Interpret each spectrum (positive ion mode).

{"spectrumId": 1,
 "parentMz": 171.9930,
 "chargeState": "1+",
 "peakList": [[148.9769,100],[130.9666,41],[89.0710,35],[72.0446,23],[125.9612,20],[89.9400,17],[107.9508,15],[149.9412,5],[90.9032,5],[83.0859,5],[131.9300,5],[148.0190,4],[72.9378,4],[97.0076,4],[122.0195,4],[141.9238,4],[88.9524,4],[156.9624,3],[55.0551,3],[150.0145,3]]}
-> Reads as inorganic or metal-containing ion. Observed at 3.4 min.

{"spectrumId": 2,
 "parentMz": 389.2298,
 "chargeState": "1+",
 "peakList": [[389.2297,100,"precursor"],[371.2191,27,"C21H32NaO4+ loss of H2O"],[372.2224,3]]}
-> Tentative composition C21H34NaO5+. Observed at 3.4 min.
Ranked candidates for C21H34O5 [M+Na]+: Arbaprostil, CCCCCC(C)(O)C=CC1C(O)CC(=O)C1CC=CCCCC(=O)O, p=0.44; 15(R)-15-methyl Prostaglandin D2, CCCCCC(C)(O)C=CC1C(=O)CC(O)C1CC=CCCCC(=O)O, p=0.04; CCCCC(C)C(O)C=CC1C(O)CC(=O)C1CC=CCCCC(=O)O, p=0.03; none of these, p=0.49

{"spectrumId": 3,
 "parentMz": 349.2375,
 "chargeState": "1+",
 "peakList": [[349.2373,100,"precursor"],[301.2156,13,"C20H29O2+ loss of CH4O2"],[313.2161,12,"C21H29O2+ loss of 2 H2O"],[283.2049,9,"C20H27O+ loss of CH6O3"],[331.2253,8],[295.2048,8,"C21H27O+ loss of 3 H2O"],[107.0854,7,"C8H11+"],[159.1169,7,"C12H15+"],[241.1947,6,"C18H25+"],[145.1013,6,"C11H13+"],[147.1167,6,"C11H15+"],[135.1165,5,"C10H15+"],[131.0854,5,"C10H11+"],[296.0989,5],[133.1010,5,"C10H13+"],[81.0700,5,"C6H9+"],[183.1170,4,"C14H15+"],[157.1008,4,"C12H13+"],[285.2203,4],[187.1116,4,"C13H15O+"],[265.1948,4,"C20H25+ loss of CH8O4"],[169.1012,4,"C13H13+"],[93.0698,4,"C7H9+"],[161.1324,4,"C12H17+"],[253.1944,3,"C19H25+ loss of C2H8O4"],[267.2096,3],[95.0855,3,"C7H11+"],[277.1937,3],[105.0698,3,"C8H9+"],[121.1011,3,"C9H13+"],[119.0856,3,"C9H11+"],[143.0854,3,"C11H11+"],[171.1167,3,"C13H15+"],[185.1328,3,"C14H17+"],[109.1011,3,"C8H13+"],[213.1635,3,"C16H21+"]]}
-> Tentatively Alfadolone, CC12CC(=O)C3C(CCC4CC(O)CCC43C)C1CCC2C(=O)CO (C21H32O4, [M+H]+). Likely class: Steroids and steroid derivatives. Observed at 3.4 min.
Ranked candidates for C21H32O4 [M+H]+: Alfadolone, CC12CC(=O)C3C(CCC4CC(O)CCC43C)C1CCC2C(=O)CO, p=0.61; CC(=O)C1(O)CCC2C3CCC4CC(O)CCC4(C)C3C(=O)CC21C, p=0.07; CC12CCCCC1CCC1C2C2CC3(C(O)O2)C(C(=O)CO)CCC13, p=0.05; CC12CCC(O)CC1CCC1C2C(=O)CC2(C)C1CCC(=O)C2(C)O, p=0.04; none of these, p=0.23

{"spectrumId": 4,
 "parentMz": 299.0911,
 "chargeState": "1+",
 "peakList": [[107.0491,100,"C7H7O+"],[253.0851,22,"C16H13O3+ loss of CH2O2"],[239.0696,21,"C15H11O3+ loss of C2H4O2"],[222.9194,6],[281.0813,6,"C17H13O4+ loss of H2O"],[130.0656,6],[255.2751,6]]}
-> Ion C17H15O5+, likely [M+H]+ of C17H14O5; structure open. Observed at 3.5 min.
Ranked candidates for C17H14O5 [M+H]+: O=C1C=C(c2ccc(O)cc2O)C(Cc2ccc(O)cc2)O1, p=0.49; O=C(O)C=C1c2ccc(O)cc2OC1Cc1ccc(O)cc1, p=0.04; O=C1OC(Cc2ccc(O)cc2)C(c2ccc(O)cc2)=C1O, p=0.03; none of these, p=0.44

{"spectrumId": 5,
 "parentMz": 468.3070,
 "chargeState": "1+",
 "peakList": [[156.0769,100,"C6H10N3O2+"],[110.0714,84,"C5H8N3+"],[468.3057,41,"precursor"],[344.1673,7],[340.6576,6],[307.8832,6],[149.8100,6],[190.8811,6],[57.0473,5]]}
-> Tentative composition C24H42N3O6+. Observed at 3.6 min.

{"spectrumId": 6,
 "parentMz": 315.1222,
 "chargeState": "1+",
 "peakList": [[133.0648,100,"C9H9O+"],[149.0596,40,"C9H9O2+"],[297.1106,26],[107.0491,22,"C7H7O+"],[279.1010,17,"C18H15O3+ loss of 2 H2O"],[123.0438,14,"C7H7O2+"],[315.1210,12,"precursor"],[165.0544,4],[121.0652,4],[105.0700,4],[205.1247,4],[85.0649,3]]}
-> [M+H]+ of C18H18O5; a weak lead is 6-Hydroxyenterolactone, O=C1OCC(Cc2cccc(O)c2)C1Cc1cc(O)ccc1O or something close to it. Likely class: Furanoid lignans. Observed at 3.6 min.
Ranked candidates for C18H18O5 [M+H]+: 5-Hydroxyenterolactone, O=C1OCC(Cc2cccc(O)c2)C1Cc1cc(O)cc(O)c1, p=0.26; 4'-Hydroxyenterolactone, O=C1OCC(Cc2ccc(O)c(O)c2)C1Cc1cccc(O)c1, p=0.10; 4-Hydroxyenterolactone, O=C1OCC(Cc2cccc(O)c2)C1Cc1ccc(O)c(O)c1, p=0.08; 6'-Hydroxyenterolactone, O=C1OCC(Cc2cc(O)ccc2O)C1Cc1cccc(O)c1, p=0.04; 6-Hydroxyenterolactone, O=C1OCC(Cc2cccc(O)c2)C1Cc1cc(O)ccc1O, p=0.04; none of these, p=0.48

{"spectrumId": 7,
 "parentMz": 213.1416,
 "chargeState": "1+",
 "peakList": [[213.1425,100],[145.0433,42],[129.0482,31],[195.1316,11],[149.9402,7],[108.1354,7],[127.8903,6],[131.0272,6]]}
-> Reads as inorganic or metal-containing ion. A better scan would help confirm this. Observed at 3.6 min.

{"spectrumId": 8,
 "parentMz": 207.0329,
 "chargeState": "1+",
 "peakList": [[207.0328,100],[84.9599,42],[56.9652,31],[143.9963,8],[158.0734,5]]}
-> Reads as inorganic or metal-containing ion. Observed at 3.6 min.

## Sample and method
Source: Rattus
MS platform: Q Exactive
Preparation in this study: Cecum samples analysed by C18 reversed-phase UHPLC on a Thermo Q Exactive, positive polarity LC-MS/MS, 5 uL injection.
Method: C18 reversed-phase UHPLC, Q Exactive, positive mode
Material: cecum
Project: SEED - Rat Cecum
Keywords: SEED, CMI, rat, cecum
